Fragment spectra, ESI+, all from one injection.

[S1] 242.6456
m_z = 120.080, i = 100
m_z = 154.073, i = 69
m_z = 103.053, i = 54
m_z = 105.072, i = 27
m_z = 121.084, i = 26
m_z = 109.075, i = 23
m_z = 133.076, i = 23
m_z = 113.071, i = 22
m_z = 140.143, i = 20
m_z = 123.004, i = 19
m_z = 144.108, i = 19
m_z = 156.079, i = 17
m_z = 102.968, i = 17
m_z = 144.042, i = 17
No confident match or formula. tR 5.6 min.

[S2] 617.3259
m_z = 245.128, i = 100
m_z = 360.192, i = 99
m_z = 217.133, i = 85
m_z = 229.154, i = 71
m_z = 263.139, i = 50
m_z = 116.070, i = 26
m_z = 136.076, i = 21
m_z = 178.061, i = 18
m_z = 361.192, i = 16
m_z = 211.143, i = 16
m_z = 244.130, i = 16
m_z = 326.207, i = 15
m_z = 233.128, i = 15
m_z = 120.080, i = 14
Ion C30H45N6O8+, likely [M+H]+ of C30H44N6O8; structure open. tR 5.6 min.
Annotated peaks: 116.070 = C5H10NO2+; 136.076 = C8H10NO+; 178.061 = C8H8N3O2+; 211.143 = C11H19N2O2+; 217.133 = C13H17N2O+; 229.154 = C11H21N2O3+

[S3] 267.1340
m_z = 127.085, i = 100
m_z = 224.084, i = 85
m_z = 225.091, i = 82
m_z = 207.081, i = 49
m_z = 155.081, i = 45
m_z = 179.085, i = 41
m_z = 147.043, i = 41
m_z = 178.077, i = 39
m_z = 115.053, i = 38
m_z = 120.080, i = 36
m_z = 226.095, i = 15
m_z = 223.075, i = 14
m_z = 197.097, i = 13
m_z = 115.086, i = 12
Likely calcium adduct ion: CaC9H25NO5+. tR 5.6 min.

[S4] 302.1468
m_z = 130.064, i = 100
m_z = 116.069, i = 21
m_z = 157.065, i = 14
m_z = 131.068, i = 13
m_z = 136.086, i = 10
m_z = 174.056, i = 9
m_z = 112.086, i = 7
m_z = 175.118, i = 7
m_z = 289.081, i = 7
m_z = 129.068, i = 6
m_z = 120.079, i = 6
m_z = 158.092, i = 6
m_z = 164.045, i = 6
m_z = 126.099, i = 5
Ranked ion formulas (unconfirmed): C16H20N3O3+, score 0.62. The first would be C16H19N3O3 as [M+H]+. Under C16H20N3O3+: peaks explained: 174.056 C10H8NO2+, 164.045 C7H6N3O2+, 158.092 C6H12N3O2+, 157.065 C11H9O+, 136.086 C7H10N3+, 130.064 C9H8N+, 129.068 C10H9+, 116.069 C5H10NO2+, 112.086 C5H10N3+. tR 5.6 min.

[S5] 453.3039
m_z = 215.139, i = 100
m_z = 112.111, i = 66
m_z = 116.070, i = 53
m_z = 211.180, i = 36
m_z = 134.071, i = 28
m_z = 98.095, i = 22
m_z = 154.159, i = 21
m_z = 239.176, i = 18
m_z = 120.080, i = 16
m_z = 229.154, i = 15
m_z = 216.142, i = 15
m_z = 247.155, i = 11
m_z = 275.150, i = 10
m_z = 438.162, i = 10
Best ion formula, uncertain: C23H41N4O5+. A better scan would help confirm this. tR 5.7 min.
Annotated peaks: 98.095 = C6H12N+; 112.111 = C7H14N+; 116.070 = C5H10NO2+; 134.071 = C7H8N3+; 154.159 = C10H20N+; 211.180 = C12H23N2O+; 229.154 = C11H21N2O3+

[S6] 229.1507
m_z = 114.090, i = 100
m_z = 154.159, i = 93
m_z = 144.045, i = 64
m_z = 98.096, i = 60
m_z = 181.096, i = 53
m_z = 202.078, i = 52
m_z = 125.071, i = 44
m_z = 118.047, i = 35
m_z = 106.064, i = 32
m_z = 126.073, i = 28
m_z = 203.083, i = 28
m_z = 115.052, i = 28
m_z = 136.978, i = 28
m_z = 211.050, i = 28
Fragments with one fitting formula: 154.159 C10H20N+. tR 5.9 min.

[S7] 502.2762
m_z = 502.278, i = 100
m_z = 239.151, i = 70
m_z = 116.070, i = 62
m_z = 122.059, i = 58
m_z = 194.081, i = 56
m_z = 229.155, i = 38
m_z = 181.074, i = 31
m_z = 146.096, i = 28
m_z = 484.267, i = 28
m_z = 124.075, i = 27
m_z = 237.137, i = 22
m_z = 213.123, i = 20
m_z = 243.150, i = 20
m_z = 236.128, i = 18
Ranked ion formulas (unconfirmed): C21H45NO10P+, score 0.34. Losses from the precursor: H2O to 484.267. Fragments with one fitting formula: 116.070 C5H10NO2+. tR 5.9 min.

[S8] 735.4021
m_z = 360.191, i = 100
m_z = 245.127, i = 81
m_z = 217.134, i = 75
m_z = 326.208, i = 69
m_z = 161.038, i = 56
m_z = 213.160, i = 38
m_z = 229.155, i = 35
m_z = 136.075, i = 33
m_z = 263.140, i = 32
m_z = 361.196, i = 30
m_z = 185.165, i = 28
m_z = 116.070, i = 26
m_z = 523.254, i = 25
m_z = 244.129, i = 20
[M+H]+ of C39H54N6O8; a weak lead is CC(C)CC(N)C(=O)NC(C(=O)NC(Cc1ccc(O)cc1)C(=O)N1CCCC1C(=O)NC(Cc1ccccc1)C(=O)N1CCCC1C(=O)O)C(C)C or something close to it. Likely class: Polypeptides. tR 5.9 min.
Ranked candidates for C39H54N6O8 [M+H]+: CC(C)CC(N)C(=O)NC(C(=O)NC(Cc1ccc(O)cc1)C(=O)N1CCCC1C(=O)NC(Cc1ccccc1)C(=O)N1CCCC1C(=O)O)C(C)C 0.38; CCC(C)C(NC(=O)C(N)C(C)C)C(=O)NC(Cc1ccc(O)cc1)C(=O)N1CCCC1C(=O)NC(Cc1ccccc1)C(=O)N1CCCC1C(=O)O (in silico) 0.03; none of these 0.59
Annotated peaks: 116.070 = C5H10NO2+; 136.075 = C8H10NO+; 185.165 = C10H21N2O+; 213.160 = C11H21N2O2+; 217.134 = C13H17N2O+; 245.127 = C14H17N2O2+

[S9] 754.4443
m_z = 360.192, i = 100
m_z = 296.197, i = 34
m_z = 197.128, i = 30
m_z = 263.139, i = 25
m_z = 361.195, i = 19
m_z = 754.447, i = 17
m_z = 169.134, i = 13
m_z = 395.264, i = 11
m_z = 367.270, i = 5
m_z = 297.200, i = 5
Ion C39H60N7O8+, likely [M+H]+ of C39H59N7O8; structure open. Likely class: Polypeptides. tR 5.9 min.
Ranked candidates for C39H59N7O8 [M+H]+: CC(C)C(N)C(=O)N1CCCC1C(=O)NC(C(=O)NC(C(=O)N1CCCC1C(=O)N1CCCC1C(=O)NC(Cc1ccccc1)C(=O)O)C(C)C)C(C)C (in silico) 0.12; none of these 0.88
Annotated peaks: 169.134 = C9H17N2O+; 197.128 = C10H17N2O2+; 754.447 = precursor

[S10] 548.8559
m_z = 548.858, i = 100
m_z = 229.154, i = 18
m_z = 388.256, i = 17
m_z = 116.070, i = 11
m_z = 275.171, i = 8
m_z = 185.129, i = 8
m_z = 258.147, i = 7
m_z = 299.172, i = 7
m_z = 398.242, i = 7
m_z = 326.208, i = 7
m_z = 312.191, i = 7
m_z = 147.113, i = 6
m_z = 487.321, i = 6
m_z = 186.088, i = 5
Fragments with one fitting formula: 116.070 C5H10NO2+. tR 6.0 min.

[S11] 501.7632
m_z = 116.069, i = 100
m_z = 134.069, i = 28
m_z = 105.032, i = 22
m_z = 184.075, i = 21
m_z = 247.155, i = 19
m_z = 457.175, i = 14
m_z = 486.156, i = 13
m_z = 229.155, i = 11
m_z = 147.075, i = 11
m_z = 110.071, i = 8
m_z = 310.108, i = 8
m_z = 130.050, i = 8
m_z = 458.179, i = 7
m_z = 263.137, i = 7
Fragments with one fitting formula: 116.069 C5H10NO2+. tR 6.0 min.

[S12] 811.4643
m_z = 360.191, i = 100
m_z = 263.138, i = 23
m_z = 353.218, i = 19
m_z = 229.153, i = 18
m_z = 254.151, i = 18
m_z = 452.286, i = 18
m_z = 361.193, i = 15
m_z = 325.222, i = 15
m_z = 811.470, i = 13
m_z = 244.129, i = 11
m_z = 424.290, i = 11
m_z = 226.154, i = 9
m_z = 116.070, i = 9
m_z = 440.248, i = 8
Best ion formula, uncertain: C41H63N8O9+. tR 6.0 min.
Annotated peaks: 116.070 = C5H10NO2+; 226.154 = C11H20N3O2+; 263.138 = C14H19N2O3+; 811.470 = precursor

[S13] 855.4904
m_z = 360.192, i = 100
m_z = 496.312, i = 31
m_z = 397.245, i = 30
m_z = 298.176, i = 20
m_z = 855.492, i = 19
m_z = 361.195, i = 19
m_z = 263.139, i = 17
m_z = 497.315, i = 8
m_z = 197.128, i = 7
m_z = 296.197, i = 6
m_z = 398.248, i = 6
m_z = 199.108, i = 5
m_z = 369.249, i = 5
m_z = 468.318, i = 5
[M+H]+ of C43H66N8O10; a weak lead is CC(C)C(NC(=O)C(NC(=O)C1CCCN1C(=O)C(N)C(C)O)C(C)C)C(=O)NC(C(=O)N1CCCC1C(=O)N1CCCC1C(=O)NC(Cc1ccccc1)C(=O)O)C(C)C or something close to it. Likely class: Polypeptides. tR 6.0 min.
Ranked candidates for C43H66N8O10 [M+H]+: CC(C)C(NC(=O)C(NC(=O)C1CCCN1C(=O)C(N)C(C)O)C(C)C)C(=O)NC(C(=O)N1CCCC1C(=O)N1CCCC1C(=O)NC(Cc1ccccc1)C(=O)O)C(C)C 0.62; none of these 0.38
Annotated peaks: 197.128 = C10H17N2O2+; 199.108 = C9H15N2O3+; 855.492 = precursor

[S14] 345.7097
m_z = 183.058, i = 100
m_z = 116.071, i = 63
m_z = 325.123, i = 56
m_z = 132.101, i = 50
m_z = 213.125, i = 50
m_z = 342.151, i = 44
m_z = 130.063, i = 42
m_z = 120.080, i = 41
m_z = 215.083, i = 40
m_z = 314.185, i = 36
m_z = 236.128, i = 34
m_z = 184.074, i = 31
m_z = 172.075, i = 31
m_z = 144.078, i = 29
Fragments with one fitting formula: 116.071 C5H10NO2+. tR 6.1 min.

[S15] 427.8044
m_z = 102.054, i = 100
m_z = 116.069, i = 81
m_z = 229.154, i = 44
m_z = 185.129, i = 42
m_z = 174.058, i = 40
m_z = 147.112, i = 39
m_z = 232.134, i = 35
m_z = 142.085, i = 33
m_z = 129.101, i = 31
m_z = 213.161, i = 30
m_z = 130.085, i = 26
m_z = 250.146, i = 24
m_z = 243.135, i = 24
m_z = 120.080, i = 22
Fragments with one fitting formula: 116.069 C5H10NO2+, 102.054 C4H8NO2+. tR 6.2 min.

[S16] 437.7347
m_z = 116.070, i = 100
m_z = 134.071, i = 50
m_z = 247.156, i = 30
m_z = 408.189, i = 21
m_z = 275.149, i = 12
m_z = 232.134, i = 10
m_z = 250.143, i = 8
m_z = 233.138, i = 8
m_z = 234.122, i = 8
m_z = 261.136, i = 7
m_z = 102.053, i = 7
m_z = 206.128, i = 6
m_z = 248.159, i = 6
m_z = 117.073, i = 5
Fragments with one fitting formula: 116.070 C5H10NO2+, 102.053 C4H8NO2+. tR 6.2 min.

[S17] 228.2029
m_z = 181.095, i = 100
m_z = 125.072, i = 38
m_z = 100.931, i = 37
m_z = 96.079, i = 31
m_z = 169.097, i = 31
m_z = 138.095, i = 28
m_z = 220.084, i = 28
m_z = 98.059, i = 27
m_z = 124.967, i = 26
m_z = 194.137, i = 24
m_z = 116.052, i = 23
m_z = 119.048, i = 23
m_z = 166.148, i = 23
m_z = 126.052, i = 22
Unassigned. tR 6.2 min.

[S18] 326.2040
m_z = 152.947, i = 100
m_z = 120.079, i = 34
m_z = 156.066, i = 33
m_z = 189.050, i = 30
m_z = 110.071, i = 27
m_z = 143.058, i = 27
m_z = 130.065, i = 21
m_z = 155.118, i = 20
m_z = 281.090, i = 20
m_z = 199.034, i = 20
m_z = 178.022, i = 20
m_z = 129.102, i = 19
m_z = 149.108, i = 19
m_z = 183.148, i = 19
Best ion formula, uncertain: C16H28N3O4+. A better scan would help confirm this. tR 6.2 min.

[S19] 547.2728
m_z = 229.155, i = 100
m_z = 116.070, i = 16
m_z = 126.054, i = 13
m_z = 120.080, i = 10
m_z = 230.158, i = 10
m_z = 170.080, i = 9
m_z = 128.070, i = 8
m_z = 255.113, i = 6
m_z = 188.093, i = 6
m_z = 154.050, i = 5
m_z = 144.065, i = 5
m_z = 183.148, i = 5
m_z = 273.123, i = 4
Ion C27H39N4O8+, likely [M+H]+ of C27H38N4O8; structure open. tR 6.2 min.
Annotated peaks: 116.070 = C5H10NO2+; 126.054 = C6H8NO2+; 128.070 = C6H10NO2+; 144.065 = C6H10NO3+; 154.050 = C7H8NO3+; 170.080 = C8H12NO3+; 183.148 = C10H19N2O+; 188.093 = C8H14NO4+

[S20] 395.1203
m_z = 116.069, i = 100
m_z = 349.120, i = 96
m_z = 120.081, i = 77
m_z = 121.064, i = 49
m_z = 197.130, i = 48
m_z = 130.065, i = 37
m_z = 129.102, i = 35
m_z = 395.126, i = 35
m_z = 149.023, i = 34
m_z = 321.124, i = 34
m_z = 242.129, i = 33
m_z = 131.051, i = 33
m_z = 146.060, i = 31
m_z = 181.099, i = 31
Ranked ion formulas (unconfirmed): C14H24N2O9P+, score 0.11; C21H19N2O6+, score 0.08. Fragments with one fitting formula: 116.069 C5H10NO2+. tR 6.2 min.

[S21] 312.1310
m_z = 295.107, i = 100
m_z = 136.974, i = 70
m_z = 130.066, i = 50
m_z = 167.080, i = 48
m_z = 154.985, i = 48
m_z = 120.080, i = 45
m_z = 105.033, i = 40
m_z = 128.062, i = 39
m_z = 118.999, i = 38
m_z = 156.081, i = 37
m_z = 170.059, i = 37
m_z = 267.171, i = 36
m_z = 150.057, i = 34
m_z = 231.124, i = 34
Ion formula C17H18N3O3+; adduct and structure open. A better scan would help confirm this. tR 6.2 min.
Annotated peaks: 105.033 = C7H5O+; 130.066 = C9H8N+; 156.081 = C11H10N+; 167.080 = C8H11N2O2+; 170.059 = C11H8NO+; 295.107 = C17H15N2O3+ (loss of NH3)

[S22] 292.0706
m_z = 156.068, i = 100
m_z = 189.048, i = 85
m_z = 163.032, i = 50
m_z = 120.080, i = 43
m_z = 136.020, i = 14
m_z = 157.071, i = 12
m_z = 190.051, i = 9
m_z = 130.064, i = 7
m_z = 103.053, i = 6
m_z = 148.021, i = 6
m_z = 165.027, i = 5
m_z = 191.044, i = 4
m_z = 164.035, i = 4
Ranked ion formulas (unconfirmed): C13H14N3O3S+, score 0.16. tR 6.3 min.

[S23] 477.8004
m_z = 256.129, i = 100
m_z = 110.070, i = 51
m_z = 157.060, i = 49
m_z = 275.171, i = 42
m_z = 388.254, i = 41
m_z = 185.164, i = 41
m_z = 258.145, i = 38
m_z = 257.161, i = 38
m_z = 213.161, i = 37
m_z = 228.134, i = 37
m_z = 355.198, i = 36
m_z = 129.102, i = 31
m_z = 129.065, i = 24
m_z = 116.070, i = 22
Fragments with one fitting formula: 116.070 C5H10NO2+. tR 6.3 min.

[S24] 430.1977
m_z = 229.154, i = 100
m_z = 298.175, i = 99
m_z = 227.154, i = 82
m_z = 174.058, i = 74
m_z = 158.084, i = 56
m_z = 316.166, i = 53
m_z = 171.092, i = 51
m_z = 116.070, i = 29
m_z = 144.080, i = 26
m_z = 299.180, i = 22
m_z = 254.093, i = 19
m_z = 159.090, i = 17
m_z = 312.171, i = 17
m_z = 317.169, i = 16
Ranked ion formulas (unconfirmed): C19H32N3O6S+, score 0.12. Fragments with one fitting formula: 116.070 C5H10NO2+. tR 6.3 min.

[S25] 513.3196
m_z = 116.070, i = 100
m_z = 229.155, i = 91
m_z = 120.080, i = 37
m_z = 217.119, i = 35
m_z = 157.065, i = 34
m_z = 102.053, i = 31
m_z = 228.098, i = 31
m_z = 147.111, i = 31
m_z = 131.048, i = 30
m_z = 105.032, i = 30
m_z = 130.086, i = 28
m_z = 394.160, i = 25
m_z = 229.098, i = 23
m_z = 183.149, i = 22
Fragments with one fitting formula: 116.070 C5H10NO2+, 102.053 C4H8NO2+. tR 6.3 min.

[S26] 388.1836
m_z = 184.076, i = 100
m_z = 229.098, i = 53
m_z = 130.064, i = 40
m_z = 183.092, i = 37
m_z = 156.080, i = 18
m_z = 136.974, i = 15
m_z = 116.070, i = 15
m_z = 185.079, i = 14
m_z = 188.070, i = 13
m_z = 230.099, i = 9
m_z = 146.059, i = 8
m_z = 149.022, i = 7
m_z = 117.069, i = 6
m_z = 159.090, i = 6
Ranked ion formulas (unconfirmed): C20H26N3O5+, score 0.37. Fragments with one fitting formula: 116.070 C5H10NO2+. tR 6.3 min.

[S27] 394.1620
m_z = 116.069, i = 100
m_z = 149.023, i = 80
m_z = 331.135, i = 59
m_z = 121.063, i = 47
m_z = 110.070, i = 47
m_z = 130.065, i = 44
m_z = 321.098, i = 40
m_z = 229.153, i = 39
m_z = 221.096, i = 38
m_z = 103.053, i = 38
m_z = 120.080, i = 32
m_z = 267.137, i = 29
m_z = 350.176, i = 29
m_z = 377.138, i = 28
Ranked ion formulas (unconfirmed): C18H29NNaO5S+, score 0.10. Losses from the precursor: NH3 to 377.138. Fragments with one fitting formula: 116.069 C5H10NO2+. tR 6.3 min.

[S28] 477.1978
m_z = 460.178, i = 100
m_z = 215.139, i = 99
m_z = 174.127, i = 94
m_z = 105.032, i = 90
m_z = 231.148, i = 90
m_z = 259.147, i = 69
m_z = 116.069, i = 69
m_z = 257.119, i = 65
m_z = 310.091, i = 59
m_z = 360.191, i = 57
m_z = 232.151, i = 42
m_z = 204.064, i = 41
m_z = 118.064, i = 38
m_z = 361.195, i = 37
Ion C27H29N2O6+, likely [M+H]+ of C27H28N2O6; structure open. A better scan would help confirm this. tR 6.4 min.
Annotated peaks: 105.032 = C7H5O+; 116.069 = C5H10NO2+; 118.064 = C8H8N+; 174.127 = C12H16N+; 204.064 = C11H10NO3+; 215.139 = C10H19N2O3+; 231.148 = C14H19N2O+; 259.147 = C20H19+; 460.178 = C27H26NO6+ (loss of NH3)

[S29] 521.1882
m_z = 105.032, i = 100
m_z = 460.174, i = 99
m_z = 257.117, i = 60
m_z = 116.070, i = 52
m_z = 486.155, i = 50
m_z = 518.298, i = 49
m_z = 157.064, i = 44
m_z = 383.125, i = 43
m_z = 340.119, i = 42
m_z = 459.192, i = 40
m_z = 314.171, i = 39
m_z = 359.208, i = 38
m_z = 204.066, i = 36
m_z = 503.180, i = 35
Ranked ion formulas (unconfirmed): C28H29N2O8+, score 0.18. Losses from the precursor: H2O to 503.180, H2O + NH3 to 486.155. Fragments with one fitting formula: 116.070 C5H10NO2+. tR 6.4 min.

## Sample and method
Organism or sample type: Photorhabdus or Xenorhabdus
MS platform: impact
Preparation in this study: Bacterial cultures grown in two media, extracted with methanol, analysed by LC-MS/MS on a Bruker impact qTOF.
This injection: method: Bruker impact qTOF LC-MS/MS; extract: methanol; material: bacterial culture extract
Project: PhotoXeno Thai screen
